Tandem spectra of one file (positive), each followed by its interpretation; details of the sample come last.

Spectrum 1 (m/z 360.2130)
m/z=102.0551, I=2; m/z=127.0391, I=5 "C6H7O3+"; m/z=129.1023, I=11 "C6H13N2O+"; m/z=130.0500, I=3; m/z=145.0497, I=10 "C6H9O4+"; m/z=148.0605, I=14 "C5H10NO4+"; m/z=163.0601, I=3; m/z=185.1651, I=100 "C10H21N2O+"; m/z=186.1685, I=6; m/z=213.1599, I=28 "C11H21N2O2+"; m/z=230.0774, I=4 "C8H12N3O5+"; m/z=247.1291, I=12 "C10H19N2O5+"; m/z=261.1446, I=6 "C11H21N2O5+ loss of C5H9NO"; m/z=298.1393, I=3; m/z=316.1985, I=2; m/z=320.0923, I=2
Call: Likely formula C16H29N3O6 ([M+H]+, ion C16H30N3O6+). Class: Polypeptides. Confidence 0.97. Elutes at 46 s.
Ranked candidates for C16H29N3O6 [M+H]+: Leu-Val-Glu, CC(C)CC(N)C(=O)NC(C(=O)NC(CCC(=O)O)C(=O)O)C(C)C: 7% | Ile-Val-Glu, CCC(C)C(N)C(=O)NC(C(=O)NC(CCC(=O)O)C(=O)O)C(C)C: 5% | not listed: 88%

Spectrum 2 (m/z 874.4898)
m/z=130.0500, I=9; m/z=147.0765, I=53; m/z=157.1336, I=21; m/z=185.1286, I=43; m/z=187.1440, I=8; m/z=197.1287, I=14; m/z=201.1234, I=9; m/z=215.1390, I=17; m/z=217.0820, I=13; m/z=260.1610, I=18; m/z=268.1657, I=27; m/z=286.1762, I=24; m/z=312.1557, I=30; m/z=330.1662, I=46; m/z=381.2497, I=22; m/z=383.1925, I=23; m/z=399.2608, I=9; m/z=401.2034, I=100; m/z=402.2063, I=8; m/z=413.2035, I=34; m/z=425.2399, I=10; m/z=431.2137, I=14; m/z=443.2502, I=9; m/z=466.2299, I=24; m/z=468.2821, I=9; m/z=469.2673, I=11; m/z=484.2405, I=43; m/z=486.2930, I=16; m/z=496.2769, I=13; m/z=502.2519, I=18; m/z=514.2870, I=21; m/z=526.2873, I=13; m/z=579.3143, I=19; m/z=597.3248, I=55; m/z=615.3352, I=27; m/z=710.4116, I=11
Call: By mass alone: 157.1336 C8H17N2O+, 147.0765 C5H11N2O3+, 130.0500 C5H8NO3+. Elutes at 179 s.

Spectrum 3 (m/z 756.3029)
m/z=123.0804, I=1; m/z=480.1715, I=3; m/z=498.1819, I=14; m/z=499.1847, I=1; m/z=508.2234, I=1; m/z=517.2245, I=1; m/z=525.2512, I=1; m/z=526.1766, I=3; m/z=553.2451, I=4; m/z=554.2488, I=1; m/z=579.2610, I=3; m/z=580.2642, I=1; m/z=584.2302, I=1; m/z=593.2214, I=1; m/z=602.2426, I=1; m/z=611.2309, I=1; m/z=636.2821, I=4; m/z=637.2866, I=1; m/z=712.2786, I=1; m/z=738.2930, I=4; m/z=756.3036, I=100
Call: Candidate ion formulas, none certain: C30H50N3O19+ (score 0.17, explains 97%). Precursor loses H2O to 738.2930. Elutes at 291 s.

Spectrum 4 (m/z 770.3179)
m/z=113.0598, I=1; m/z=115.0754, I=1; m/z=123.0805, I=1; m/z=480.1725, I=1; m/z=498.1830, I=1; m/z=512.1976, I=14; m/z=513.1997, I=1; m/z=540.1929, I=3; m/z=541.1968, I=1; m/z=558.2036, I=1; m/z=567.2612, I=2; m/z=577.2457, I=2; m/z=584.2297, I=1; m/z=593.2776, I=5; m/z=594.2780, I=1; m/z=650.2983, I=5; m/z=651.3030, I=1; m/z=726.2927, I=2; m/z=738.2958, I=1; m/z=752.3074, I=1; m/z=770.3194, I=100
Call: By mass alone: 123.0805 C8H11O+, 113.0598 C6H9O2+. Elutes at 338 s.

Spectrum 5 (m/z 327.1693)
m/z=107.0856, I=3; m/z=109.0650, I=3; m/z=109.1013, I=3; m/z=111.0806, I=2; m/z=113.0598, I=3; m/z=115.0756, I=2; m/z=121.1014, I=3; m/z=123.0415, I=3; m/z=123.0806, I=7 "C8H11O+"; m/z=123.1170, I=2; m/z=125.0962, I=95 "C8H13O+"; m/z=126.0996, I=2; m/z=130.0652, I=7 "C9H8N+"; m/z=137.0572, I=3; m/z=137.0961, I=2; m/z=139.0754, I=2; m/z=157.0762, I=100 "C10H9N2+"; m/z=158.0793, I=4; m/z=159.0919, I=87 "C10H11N2+"; m/z=160.0759, I=4; m/z=160.0951, I=4; m/z=168.0809, I=2; m/z=184.0759, I=2; m/z=185.0711, I=81 "C11H9N2O+"; m/z=186.0744, I=4; m/z=197.0786, I=3; m/z=198.1030, I=4; m/z=200.1437, I=3; m/z=210.0918, I=2; m/z=238.1593, I=13 "C17H20N+ loss of C2H3NO3"; m/z=239.0821, I=3; m/z=240.1749, I=5 "C17H22N+ loss of C2HNO3"; m/z=254.1541, I=16 "C17H20NO+ loss of C2H3NO2"; m/z=283.1807, I=71 "C18H23N2O+ loss of CO2"; m/z=284.1842, I=6; m/z=309.1600, I=13 "C19H21N2O2+ loss of H2O"
Call: Likely formula C19H22N2O3 ([M+H]+, ion C19H23N2O3+). Confidence 0.87. Elutes at 338 s.

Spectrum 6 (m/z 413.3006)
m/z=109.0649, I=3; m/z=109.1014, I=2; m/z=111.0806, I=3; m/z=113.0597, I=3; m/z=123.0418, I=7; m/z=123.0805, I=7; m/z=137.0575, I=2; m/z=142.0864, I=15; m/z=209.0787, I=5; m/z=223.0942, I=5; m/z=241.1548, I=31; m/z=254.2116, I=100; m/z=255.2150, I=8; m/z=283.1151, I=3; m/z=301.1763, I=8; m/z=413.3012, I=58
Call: Candidate ion formulas, none certain: C22H41N2O5+ (score 0.55, explains 74%). The first would be C22H40N2O5 as [M+H]+. Under C22H41N2O5+: main product ions: 301.1763 C14H25N2O5+, 254.2116 C15H28NO2+, 241.1548 C12H21N2O3+, 142.0864 C7H12NO2+, 123.0805 C8H11O+. Elutes at 339 s.

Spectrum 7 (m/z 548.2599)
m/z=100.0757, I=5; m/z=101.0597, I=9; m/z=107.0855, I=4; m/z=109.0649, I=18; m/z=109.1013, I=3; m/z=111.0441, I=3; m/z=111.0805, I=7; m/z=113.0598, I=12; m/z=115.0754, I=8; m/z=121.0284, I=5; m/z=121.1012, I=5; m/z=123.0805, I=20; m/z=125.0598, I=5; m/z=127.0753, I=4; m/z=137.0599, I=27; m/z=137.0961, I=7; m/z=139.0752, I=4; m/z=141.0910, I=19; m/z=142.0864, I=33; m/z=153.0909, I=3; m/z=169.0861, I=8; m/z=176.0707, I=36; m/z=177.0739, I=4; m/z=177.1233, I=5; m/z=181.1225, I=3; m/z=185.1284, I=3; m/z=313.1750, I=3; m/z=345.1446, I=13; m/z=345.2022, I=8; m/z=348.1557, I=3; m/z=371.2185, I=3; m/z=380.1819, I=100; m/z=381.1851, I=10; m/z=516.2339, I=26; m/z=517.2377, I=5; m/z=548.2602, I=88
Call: Candidate ion formulas, none certain: C27H38N3O9+ (score 0.50, explains 100%). The first would be C27H37N3O9 as [M+H]+. Under C27H38N3O9+: assigned ions: 516.2339 C26H34N3O8+, 380.1819 C18H26N3O6+, 345.2022 C16H29N2O6+, 345.1446 C18H21N2O5+, 177.1233 C7H17N2O3+, 176.0707 C10H10NO2+, 169.0861 C9H13O3+, 142.0864 C7H12NO2+, 141.0910 C8H13O2+, 137.0961 C9H13O+, 137.0599 C8H9O2+, 125.0598 C7H9O2+, 123.0805 C8H11O+, 121.1012 C9H13+, 121.0284 C7H5O2+, 115.0754 C6H11O2+, 113.0598 C6H9O2+, 111.0805 C7H11O+, 109.0649 C7H9O+, 107.0855 C8H11+, 101.0597 C5H9O2+, 100.0757 C5H10NO+. Precursor loses CH4O to 516.2339. Elutes at 380 s.

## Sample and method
Organism or sample type: Mycolicibacterium sp. BK556
MS platform: Q Exactive
Preparation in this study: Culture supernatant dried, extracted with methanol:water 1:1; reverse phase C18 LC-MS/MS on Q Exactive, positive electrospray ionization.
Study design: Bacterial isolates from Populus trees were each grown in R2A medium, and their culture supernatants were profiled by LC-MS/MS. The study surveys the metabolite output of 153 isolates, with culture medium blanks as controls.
Extract: methanol-water (1:1)
Method: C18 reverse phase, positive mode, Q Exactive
Material: culture supernatant
Medium: R2A
Strain: Mycolicibacterium sp. BK556
Dataset: Populus trees 153 microbial isolates
Accession: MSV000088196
